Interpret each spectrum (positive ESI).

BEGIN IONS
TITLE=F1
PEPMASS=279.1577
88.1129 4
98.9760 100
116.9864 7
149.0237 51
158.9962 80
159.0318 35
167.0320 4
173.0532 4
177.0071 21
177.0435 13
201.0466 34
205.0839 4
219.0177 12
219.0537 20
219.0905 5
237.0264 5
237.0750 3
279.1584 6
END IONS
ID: Probably not a sample metabolite as such: calcium adduct ion, CaC10H27N2O4+. Observed at 116 s.

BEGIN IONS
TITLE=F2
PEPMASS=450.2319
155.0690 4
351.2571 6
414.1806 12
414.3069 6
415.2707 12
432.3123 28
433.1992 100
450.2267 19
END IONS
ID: Tentative composition C20H36NO10+. This scan alone may not settle the call. Observed at 33 s.

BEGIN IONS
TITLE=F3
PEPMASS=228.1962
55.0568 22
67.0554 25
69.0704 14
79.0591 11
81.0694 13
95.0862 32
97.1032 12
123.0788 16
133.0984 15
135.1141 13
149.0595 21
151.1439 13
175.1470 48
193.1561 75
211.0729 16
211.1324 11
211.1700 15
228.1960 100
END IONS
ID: Neutral losses: NH3 to 211.1700. Small ions: 95.0862 C7H11+, 81.0694 C6H9+, 69.0704 C5H9+. Formula: undetermined. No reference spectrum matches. Observed at 119 s.

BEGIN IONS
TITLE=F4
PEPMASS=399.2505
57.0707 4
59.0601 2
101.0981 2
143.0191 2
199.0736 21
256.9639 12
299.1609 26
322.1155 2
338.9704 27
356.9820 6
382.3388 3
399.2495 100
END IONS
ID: Composition C18H40O7P+; not identified further. Observed at 122 s.
Peak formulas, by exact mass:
57.0707 = C4H9+
199.0736 = C6H16O5P+
299.1609 = C12H28O6P+
399.2495 = C18H40O7P+ (precursor)

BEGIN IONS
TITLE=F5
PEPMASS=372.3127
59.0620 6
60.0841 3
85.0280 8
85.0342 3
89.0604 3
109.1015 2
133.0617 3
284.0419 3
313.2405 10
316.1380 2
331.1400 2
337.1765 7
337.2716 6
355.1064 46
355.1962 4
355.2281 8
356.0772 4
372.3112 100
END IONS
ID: Tentative composition C21H42NO4+. This scan alone may not settle the call. Observed at 66 s.

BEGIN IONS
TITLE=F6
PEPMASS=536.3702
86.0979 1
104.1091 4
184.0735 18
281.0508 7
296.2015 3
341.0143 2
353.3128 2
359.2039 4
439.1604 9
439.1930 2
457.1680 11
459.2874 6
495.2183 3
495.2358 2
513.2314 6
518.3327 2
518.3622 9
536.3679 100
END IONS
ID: Probably LPC 19:1, C27H54NO7P, as [M+H]+. Observed at 133 s.

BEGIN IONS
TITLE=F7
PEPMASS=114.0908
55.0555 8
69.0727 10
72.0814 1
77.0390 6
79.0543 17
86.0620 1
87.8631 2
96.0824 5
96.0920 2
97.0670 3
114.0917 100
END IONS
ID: Composition C6H12NO+; not identified further. This scan alone may not settle the call. Observed at 77 s.

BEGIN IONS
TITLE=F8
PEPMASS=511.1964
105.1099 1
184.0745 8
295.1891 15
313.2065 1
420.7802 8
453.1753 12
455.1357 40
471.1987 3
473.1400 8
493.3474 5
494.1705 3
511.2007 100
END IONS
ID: Tentative composition C23H38NaO7P2+. Another ion of the same compound would help confirm this. Observed at 135 s.
Peak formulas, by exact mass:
455.1357 = C19H30NaO7P2+ (C4H8 lost)
511.2007 = C23H38NaO7P2+ (precursor)

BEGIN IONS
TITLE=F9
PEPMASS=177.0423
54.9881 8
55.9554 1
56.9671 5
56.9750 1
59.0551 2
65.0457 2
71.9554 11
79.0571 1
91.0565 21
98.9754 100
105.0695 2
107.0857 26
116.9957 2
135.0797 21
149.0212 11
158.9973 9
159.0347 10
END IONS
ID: Likely metal adduct ion. Observed at 73 s.

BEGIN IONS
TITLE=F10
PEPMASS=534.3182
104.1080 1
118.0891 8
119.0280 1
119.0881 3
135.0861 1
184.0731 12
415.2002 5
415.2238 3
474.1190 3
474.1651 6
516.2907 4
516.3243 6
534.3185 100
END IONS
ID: Tentatively the lipid PC 18:2 (C26H48NO8P, [M+H]+). Observed at 40 s.

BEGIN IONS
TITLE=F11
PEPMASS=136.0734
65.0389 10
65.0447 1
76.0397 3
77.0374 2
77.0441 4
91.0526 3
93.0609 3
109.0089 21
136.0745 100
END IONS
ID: Neutral losses: CH3NO to 91.0526. Small ions: 76.0397 C2H6NO2+. Formula: undetermined. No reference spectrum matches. Observed at 29 s.

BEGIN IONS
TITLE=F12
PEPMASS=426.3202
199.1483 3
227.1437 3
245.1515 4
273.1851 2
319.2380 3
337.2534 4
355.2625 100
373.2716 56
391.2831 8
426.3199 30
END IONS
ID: [M+NH4]+ of C24H40O5; best candidate, uncertain: cholic acid, CC(CCC(=O)O)C1CCC2C3C(O)CC4CC(O)CCC4(C)C3CC(O)C12C. Observed at 33 s.
Peak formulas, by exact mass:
355.2625 = C24H35O2+ (H9NO3 lost)
391.2831 = C24H39O4+ (H2O + NH3 lost)
426.3199 = C24H44NO5+ (precursor)
Candidates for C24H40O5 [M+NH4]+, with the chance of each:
cholic acid, CC(CCC(=O)O)C1CCC2C3C(O)CC4CC(O)CCC4(C)C3CC(O)C12C 0.64
avicholic acid, CC(CCC(=O)O)C1C(O)CC2C3C(O)CC4CC(O)CCC4(C)C3CCC21C 0.04
something else 0.32

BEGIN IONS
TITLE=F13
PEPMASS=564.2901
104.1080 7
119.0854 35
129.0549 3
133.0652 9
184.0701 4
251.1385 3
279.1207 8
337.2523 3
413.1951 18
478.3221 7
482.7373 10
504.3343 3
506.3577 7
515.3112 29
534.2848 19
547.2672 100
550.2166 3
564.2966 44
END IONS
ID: Tentative composition C33H42NO7+. Observed at 97 s.
Peak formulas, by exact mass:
119.0854 = C9H11+
133.0652 = C9H9O+
413.1951 = C24H29O6+
534.2848 = C32H40NO6+ (CH2O lost)
547.2672 = C33H39O7+ (NH3 lost)
564.2966 = C33H42NO7+ (precursor)

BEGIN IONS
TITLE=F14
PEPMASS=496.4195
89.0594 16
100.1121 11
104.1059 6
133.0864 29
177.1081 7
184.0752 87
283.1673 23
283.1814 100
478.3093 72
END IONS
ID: Small ions: 133.0864 C6H13O3+, 100.1121 C6H14N+, 89.0594 C4H9O2+. Possible markers: 133.0864 (polyethylene glycol unit), 89.0594 (polyethylene glycol unit). Formula: undetermined. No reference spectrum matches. Observed at 78 s.

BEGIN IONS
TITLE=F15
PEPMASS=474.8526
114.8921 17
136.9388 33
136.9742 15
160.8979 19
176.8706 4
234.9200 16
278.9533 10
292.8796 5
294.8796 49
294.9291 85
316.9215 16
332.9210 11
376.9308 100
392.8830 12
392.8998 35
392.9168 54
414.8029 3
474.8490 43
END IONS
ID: Likely inorganic or metal-containing ion. Observed at 27 s.

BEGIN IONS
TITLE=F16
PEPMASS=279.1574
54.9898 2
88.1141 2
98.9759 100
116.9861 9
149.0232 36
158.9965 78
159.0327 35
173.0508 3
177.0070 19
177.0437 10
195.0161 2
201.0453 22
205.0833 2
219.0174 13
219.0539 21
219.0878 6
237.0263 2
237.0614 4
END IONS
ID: Probably not a sample metabolite as such: calcium adduct ion, CaC10H27N2O4+. Observed at 67 s.

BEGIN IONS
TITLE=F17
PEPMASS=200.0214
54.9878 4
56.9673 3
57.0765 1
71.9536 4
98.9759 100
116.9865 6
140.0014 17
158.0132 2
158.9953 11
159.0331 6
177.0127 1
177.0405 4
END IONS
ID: Probably not a sample metabolite as such: calcium adduct ion, CaC6H10NO4+. Observed at 125 s.

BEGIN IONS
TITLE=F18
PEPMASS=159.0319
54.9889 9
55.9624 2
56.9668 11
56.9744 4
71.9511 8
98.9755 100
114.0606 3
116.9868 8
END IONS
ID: Likely inorganic or metal-containing ion. Observed at 121 s.

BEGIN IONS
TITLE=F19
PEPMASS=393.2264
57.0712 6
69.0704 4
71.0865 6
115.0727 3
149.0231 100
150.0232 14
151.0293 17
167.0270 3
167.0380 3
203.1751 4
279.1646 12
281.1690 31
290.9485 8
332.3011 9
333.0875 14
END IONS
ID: Tentative composition C22H33O6+. This scan alone may not settle the call. Observed at 137 s.
Peak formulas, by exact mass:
69.0704 = C5H9+
71.0865 = C5H11+
149.0231 = C8H5O3+

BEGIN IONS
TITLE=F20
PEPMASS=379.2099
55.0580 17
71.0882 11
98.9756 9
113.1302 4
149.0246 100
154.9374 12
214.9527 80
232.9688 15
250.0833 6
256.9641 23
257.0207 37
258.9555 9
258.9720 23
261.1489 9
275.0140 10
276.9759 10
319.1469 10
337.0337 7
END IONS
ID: Composition C21H31O6+; not identified further. This scan alone may not settle the call. Much of the strong signal is not assigned to this ion. Observed at 137 s.

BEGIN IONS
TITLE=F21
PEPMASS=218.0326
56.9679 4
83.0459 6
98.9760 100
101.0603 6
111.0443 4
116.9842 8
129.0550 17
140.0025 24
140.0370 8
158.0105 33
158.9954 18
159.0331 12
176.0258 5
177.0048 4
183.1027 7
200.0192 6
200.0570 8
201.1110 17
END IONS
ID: Probably not a sample metabolite as such: calcium adduct ion, CaC6H12NO5+. Observed at 73 s.

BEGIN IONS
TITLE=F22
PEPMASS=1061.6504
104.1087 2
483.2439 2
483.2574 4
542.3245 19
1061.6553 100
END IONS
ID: Tentative composition C52H100N2NaO14P2+. Observed at 86 s.

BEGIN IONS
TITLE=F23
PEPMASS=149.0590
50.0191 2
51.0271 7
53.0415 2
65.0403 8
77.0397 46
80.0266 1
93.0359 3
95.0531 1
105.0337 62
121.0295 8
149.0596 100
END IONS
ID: Tentative composition C9H9O2+. Possibly formed in the source. Observed at 44 s.

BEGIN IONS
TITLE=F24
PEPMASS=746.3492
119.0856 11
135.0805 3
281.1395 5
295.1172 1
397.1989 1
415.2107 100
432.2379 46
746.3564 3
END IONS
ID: Small ions: 119.0856 C9H11+. Tentative formulas, best first: C35H57NO14P+ (score 0.19, explains 100%). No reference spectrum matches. Observed at 45 s.

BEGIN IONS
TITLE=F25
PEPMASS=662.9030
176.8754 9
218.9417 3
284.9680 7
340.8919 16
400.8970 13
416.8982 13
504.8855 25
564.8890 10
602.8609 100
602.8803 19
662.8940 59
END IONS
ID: Likely inorganic or metal-containing ion. Observed at 28 s.

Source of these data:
Sample origin: Rattus norvegicus
Genotype: high capacity runner
Time: 52 weeks of diet
Treatment: caloric restriction 40%
Method: reversed phase LC-QTOF
Material: plasma
Feeding state: Fast
Dataset: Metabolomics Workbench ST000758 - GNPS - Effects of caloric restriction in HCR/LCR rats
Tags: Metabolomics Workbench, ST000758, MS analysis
